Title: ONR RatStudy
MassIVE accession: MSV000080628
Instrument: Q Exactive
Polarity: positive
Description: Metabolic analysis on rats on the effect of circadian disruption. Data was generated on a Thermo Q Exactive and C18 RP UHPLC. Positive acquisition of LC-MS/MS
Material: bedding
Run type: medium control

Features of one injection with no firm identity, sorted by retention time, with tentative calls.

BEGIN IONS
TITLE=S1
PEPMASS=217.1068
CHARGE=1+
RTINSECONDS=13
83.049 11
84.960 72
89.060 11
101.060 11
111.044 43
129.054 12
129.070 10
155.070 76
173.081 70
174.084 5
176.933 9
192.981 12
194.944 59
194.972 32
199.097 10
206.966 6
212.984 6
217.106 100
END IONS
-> Likely Lactone G (AA-DEG), O=C1CCCCC(=O)OCCOCCO1 (C10H16O5, [M+H]+).
Peaks: 83.049 = C5H7O+ | 89.060 = C4H9O2+ | 101.060 = C5H9O2+ | 111.044 = C6H7O2+ | 129.054 = C6H9O3+ loss of C4H8O2 | 155.070 = C8H11O3+ loss of C2H6O2 | 173.081 = C8H13O4+ loss of C2H4O | 199.097 = C10H15O4+ loss of H2O | 217.106 = precursor
Chance of each structure for C10H16O5 [M+H]+: Lactone G (AA-DEG), O=C1CCCCC(=O)OCCOCCO1 (73%) | something else (27%)

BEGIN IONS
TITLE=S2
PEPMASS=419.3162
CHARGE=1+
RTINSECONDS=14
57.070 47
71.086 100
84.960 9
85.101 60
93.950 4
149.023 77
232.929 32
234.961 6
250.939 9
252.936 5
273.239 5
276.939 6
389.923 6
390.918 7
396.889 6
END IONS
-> Ion C26H43O4+, likely [M+H]+ of C26H42O4; structure open. Class: Benzene and substituted derivatives.
Peaks: 57.070 = C4H9+ | 71.086 = C5H11+ | 85.101 = C6H13+ | 149.023 = C8H5O3+
Chance of each structure for C26H42O4 [M+H]+: Diisononyl phthalate, CC(C)CCCCCCOC(=O)c1ccccc1C(=O)OCCCCCCC(C)C (30%) | Bis(3,5,5-trimethylhexyl) phthalate, CC(CCOC(=O)c1ccccc1C(=O)OCCC(C)CC(C)(C)C)CC(C)(C)C (5%) | bis(2,4-dimethylheptyl) benzene-1,2-dicarboxylate, CCCC(C)CC(C)COC(=O)c1ccccc1C(=O)OCC(C)CC(C)CCC (3%) | something else (62%)

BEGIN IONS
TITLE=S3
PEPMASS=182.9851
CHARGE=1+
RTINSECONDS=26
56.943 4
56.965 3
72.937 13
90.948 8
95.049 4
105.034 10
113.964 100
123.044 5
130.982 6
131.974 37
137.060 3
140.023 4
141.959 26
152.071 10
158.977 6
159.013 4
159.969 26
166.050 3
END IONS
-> Likely inorganic or metal-containing ion.

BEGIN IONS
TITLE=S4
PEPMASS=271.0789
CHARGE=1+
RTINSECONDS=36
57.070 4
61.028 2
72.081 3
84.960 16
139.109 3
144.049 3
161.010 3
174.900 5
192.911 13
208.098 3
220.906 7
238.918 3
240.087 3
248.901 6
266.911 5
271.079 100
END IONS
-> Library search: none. No confident formula. Low-mass fragments fit 61.028 C2H5O2+, 57.070 C4H9+.

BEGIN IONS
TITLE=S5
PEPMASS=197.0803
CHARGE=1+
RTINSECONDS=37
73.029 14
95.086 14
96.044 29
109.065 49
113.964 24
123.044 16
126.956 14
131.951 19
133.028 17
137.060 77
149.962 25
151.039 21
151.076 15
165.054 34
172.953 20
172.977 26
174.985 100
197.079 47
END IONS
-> Ion formula probably C10H13O4+. This spectrum alone may not be enough to confirm it.

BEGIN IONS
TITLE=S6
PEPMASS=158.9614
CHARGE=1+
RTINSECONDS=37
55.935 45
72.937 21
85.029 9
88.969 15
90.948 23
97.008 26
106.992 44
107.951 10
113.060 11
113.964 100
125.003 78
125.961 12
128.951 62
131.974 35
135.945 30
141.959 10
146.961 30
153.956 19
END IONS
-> Likely inorganic or metal-containing ion.

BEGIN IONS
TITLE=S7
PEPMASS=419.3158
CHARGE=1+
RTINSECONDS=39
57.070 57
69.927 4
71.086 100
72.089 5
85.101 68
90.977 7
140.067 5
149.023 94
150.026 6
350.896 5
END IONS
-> Ion C26H43O4+, likely [M+H]+ of C26H42O4; structure open. Class: Benzene and substituted derivatives.
Peaks: 57.070 = C4H9+ | 71.086 = C5H11+ | 85.101 = C6H13+ | 149.023 = C8H5O3+
Chance of each structure for C26H42O4 [M+H]+: Diisononyl phthalate, CC(C)CCCCCCOC(=O)c1ccccc1C(=O)OCCCCCCC(C)C (30%) | Bis(3,5,5-trimethylhexyl) phthalate, CC(CCOC(=O)c1ccccc1C(=O)OCCC(C)CC(C)(C)C)CC(C)(C)C (5%) | bis(2,4-dimethylheptyl) benzene-1,2-dicarboxylate, CCCC(C)CC(C)COC(=O)c1ccccc1C(=O)OCC(C)CC(C)CCC (3%) | something else (62%)

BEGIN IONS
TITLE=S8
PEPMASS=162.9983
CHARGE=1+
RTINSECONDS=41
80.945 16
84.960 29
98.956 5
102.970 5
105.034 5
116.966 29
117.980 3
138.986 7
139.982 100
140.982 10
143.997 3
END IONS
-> Likely inorganic or metal-containing ion.

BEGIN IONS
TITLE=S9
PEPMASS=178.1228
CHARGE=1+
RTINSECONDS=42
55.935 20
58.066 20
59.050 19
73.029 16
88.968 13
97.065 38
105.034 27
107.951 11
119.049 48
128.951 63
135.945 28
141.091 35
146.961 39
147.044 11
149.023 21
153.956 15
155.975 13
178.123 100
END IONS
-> Composition C11H16NO+; not identified further. Some main peaks are unassigned, so the spectrum may be mixed.

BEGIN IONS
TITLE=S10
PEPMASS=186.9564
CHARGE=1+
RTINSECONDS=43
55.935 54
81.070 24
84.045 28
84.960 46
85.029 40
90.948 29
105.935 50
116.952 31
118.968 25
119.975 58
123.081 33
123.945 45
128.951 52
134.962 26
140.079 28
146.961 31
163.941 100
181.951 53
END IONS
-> Likely inorganic or metal-containing ion.

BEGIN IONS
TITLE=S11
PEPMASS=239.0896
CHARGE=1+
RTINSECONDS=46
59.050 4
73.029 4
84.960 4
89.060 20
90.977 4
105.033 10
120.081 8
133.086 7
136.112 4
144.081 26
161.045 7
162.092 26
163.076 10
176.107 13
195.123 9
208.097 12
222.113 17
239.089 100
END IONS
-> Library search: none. No confident formula. Low-mass fragments fit 144.081 C10H10N+, 120.081 C8H10N+, 89.060 C4H9O2+, 73.029 C3H5O2+, 59.050 C3H7O+. Often a marker: 120.081 (phenylalanine immonium), 89.060 (polyethylene glycol unit); isomers are possible.

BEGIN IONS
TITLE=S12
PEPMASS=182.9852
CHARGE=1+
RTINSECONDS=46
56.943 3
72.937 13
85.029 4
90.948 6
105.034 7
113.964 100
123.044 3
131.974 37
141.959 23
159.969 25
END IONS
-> Likely inorganic or metal-containing ion.

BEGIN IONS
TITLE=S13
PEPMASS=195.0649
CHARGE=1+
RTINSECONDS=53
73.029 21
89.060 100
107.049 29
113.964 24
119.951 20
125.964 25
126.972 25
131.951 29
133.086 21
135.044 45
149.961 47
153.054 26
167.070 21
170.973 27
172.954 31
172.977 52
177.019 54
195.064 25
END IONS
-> Ion C10H11O4+, likely [M+H]+ of C10H10O4; structure open.

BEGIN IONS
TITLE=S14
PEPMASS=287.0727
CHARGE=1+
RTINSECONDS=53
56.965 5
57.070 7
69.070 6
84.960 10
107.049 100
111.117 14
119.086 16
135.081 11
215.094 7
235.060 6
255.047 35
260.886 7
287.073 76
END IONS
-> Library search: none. Ranked ion formulas (unconfirmed): C16H15O3S+ (71% of fragment height); C10H16NaO8+ (71% of fragment height). Neutral losses: CH4O to 255.047. Low-mass fragments fit 119.086 C9H11+, 69.070 C5H9+, 57.070 C4H9+.

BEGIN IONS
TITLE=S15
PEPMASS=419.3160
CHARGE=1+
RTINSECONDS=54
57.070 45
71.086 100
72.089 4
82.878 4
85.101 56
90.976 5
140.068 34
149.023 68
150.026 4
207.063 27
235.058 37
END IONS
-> Ion C26H43O4+, likely [M+H]+ of C26H42O4; structure open. Class: Benzene and substituted derivatives.
Peaks: 57.070 = C4H9+ | 71.086 = C5H11+ | 85.101 = C6H13+ | 149.023 = C8H5O3+
Chance of each structure for C26H42O4 [M+H]+: Diisononyl phthalate, CC(C)CCCCCCOC(=O)c1ccccc1C(=O)OCCCCCCC(C)C (30%) | Bis(3,5,5-trimethylhexyl) phthalate, CC(CCOC(=O)c1ccccc1C(=O)OCCC(C)CC(C)(C)C)CC(C)(C)C (5%) | bis(2,4-dimethylheptyl) benzene-1,2-dicarboxylate, CCCC(C)CC(C)COC(=O)c1ccccc1C(=O)OCC(C)CC(C)CCC (3%) | something else (62%)

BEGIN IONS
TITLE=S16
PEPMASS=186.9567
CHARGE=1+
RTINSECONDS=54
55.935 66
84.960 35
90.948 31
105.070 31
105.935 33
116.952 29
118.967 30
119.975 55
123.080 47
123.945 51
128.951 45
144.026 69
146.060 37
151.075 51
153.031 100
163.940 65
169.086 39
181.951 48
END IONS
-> Reads as iron adduct ion (FeC4H5NO4+).

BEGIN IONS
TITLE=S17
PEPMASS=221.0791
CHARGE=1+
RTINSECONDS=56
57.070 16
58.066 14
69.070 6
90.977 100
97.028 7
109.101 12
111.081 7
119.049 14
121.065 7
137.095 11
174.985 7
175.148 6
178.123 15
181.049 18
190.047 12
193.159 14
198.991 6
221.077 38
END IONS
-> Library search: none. No confident formula. Low-mass fragments fit 111.081 C7H11O+, 109.101 C8H13+, 69.070 C5H9+, 58.066 C3H8N+, 57.070 C4H9+.

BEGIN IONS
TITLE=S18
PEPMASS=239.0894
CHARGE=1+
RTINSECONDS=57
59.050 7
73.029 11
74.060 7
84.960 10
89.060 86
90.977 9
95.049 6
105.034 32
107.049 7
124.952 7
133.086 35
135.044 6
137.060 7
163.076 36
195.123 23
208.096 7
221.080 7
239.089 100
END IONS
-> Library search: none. No confident formula. Low-mass fragments fit 133.086 C6H13O3+, 89.060 C4H9O2+, 74.060 C3H8NO+, 73.029 C3H5O2+, 59.050 C3H7O+. Often a marker: 133.086 (polyethylene glycol unit), 89.060 (polyethylene glycol unit); isomers are possible.

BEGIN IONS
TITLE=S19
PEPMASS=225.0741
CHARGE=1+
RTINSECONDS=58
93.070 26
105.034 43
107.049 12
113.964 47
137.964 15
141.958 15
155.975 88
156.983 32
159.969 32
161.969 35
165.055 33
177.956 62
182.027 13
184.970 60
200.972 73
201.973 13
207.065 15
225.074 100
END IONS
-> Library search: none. No confident formula. Neutral losses: H2O to 207.065. Low-mass fragments fit 93.070 C7H9+.

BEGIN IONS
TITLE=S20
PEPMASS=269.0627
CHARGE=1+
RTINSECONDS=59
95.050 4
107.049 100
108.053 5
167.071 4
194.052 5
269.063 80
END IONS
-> Ion formula probably C10H14NaO7+. This scan alone may not settle the call.
Peaks: 95.050 = C6H7O+ | 107.049 = C7H7O+ | 269.063 = precursor

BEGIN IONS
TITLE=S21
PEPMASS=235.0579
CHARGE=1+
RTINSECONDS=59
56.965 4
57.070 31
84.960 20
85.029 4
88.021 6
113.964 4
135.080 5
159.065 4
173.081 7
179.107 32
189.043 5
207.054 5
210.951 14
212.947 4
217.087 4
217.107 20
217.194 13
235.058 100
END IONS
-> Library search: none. No confident formula. Low-mass fragments fit 85.029 C4H5O2+, 57.070 C4H9+.

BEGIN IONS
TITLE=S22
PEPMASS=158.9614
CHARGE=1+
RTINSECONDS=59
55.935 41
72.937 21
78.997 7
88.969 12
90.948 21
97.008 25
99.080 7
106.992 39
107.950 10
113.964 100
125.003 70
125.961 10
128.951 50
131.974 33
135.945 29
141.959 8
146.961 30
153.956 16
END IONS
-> Likely inorganic or metal-containing ion.

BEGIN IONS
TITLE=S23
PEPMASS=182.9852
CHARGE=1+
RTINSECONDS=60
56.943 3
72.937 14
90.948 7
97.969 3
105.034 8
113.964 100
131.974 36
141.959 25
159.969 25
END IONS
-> Likely inorganic or metal-containing ion.

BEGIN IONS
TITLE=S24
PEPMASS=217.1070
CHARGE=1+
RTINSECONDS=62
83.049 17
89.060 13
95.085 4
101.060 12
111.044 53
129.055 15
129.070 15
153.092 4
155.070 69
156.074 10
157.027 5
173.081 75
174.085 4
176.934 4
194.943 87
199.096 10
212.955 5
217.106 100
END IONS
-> Ion formula probably C10H17O5+. This scan alone may not settle the call.
Peaks: 83.049 = C5H7O+ | 89.060 = C4H9O2+ | 95.085 = C7H11+ | 101.060 = C5H9O2+ | 111.044 = C6H7O2+ | 129.055 = C6H9O3+ loss of C4H8O2 | 153.092 = C9H13O2+ loss of CH2O2 + H2O | 155.070 = C8H11O3+ loss of C2H6O2 | 173.081 = C8H13O4+ loss of C2H4O | 199.096 = C10H15O4+ loss of H2O | 217.106 = precursor

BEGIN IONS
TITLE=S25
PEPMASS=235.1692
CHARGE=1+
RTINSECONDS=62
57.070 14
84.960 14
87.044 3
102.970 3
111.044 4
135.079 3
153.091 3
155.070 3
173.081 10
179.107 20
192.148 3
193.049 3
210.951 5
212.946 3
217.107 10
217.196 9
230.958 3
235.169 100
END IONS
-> Likely 3,5-Ditert-butyl-4-hydroxybenzaldehyde, CC(C)(C)c1cc(C=O)cc(C(C)(C)C)c1O (C15H22O2, [M+H]+).
